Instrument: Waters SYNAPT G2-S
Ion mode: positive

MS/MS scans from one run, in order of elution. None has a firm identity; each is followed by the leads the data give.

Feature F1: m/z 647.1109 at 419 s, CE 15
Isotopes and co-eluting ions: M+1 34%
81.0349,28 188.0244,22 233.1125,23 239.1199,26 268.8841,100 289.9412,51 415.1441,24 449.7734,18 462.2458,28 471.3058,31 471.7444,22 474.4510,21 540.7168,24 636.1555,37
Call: Ion formula C34H24NaO12+; adduct and structure open. This ion alone may not settle the call. Some main peaks are unassigned, so the spectrum may be mixed.

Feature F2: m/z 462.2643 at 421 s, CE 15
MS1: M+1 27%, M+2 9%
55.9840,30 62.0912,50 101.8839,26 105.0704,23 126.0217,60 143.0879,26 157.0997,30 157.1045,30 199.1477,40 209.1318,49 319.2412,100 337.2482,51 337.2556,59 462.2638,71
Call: Fragments with one fitting formula: 105.0704 C8H9+.

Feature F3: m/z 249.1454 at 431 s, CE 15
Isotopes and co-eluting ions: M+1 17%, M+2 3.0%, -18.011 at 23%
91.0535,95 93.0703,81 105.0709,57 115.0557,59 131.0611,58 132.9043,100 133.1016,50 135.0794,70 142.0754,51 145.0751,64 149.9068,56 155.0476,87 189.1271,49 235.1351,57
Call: Fragments with one fitting formula: 93.0703 C7H9+.
